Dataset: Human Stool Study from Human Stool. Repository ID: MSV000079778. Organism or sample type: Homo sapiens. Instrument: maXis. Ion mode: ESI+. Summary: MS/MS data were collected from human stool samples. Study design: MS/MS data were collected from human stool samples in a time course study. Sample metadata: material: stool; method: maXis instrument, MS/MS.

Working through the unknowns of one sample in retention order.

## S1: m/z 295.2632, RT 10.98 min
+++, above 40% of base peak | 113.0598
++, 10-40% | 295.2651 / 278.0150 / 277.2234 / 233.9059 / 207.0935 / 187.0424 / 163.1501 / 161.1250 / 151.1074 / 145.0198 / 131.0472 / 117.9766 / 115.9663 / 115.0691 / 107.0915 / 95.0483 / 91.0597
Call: Best ion formula, uncertain: C19H35O2+. This scan alone may not settle the call. Some main peaks are unassigned, so the spectrum may be mixed.

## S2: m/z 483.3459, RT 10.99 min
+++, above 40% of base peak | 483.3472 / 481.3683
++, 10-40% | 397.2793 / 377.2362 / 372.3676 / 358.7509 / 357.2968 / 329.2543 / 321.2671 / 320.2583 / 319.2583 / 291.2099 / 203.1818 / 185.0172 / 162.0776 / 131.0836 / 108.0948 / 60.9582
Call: No confident formula. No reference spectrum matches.

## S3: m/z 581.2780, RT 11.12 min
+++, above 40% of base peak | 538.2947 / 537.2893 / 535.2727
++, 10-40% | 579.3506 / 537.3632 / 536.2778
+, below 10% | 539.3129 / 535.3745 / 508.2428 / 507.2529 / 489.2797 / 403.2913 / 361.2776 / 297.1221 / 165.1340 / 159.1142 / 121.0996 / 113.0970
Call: Neutral losses: CO2 to 537.2893, CH2O2 to 535.2727. No confident formula. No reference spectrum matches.

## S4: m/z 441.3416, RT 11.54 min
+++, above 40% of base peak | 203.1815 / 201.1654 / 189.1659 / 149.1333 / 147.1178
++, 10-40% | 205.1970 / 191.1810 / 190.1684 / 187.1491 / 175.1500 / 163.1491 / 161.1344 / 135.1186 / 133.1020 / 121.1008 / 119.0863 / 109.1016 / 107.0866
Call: By mass alone: 121.1008 C9H13+. No confident formula. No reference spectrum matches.

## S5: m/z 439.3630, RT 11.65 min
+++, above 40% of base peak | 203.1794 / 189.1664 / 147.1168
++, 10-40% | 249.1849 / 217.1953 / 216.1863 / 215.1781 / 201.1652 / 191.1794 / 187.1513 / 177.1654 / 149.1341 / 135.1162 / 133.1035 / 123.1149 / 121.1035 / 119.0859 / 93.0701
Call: By mass alone: 147.1168 C11H15+, 135.1162 C10H15+, 93.0701 C7H9+. No confident formula. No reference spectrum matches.

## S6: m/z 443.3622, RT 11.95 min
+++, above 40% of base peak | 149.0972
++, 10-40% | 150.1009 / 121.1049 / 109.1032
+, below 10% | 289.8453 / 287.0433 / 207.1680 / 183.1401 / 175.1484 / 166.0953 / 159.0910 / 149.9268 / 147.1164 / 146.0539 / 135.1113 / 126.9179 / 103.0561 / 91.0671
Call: By mass alone: 147.1164 C11H15+, 135.1113 C5H15N2O2+. No confident formula. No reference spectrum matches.

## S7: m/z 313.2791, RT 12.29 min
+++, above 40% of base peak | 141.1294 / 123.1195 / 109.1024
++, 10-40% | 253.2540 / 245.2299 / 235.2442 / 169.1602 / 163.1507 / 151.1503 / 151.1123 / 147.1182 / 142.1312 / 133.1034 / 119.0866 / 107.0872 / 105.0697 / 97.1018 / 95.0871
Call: By mass alone: 105.0697 C8H9+. No confident formula. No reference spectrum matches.

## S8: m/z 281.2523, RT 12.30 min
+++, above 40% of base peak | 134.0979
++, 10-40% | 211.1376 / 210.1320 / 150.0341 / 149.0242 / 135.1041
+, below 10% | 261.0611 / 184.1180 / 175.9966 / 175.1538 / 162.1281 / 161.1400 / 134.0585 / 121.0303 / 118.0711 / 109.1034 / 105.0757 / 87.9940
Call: No confident formula. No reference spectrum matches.
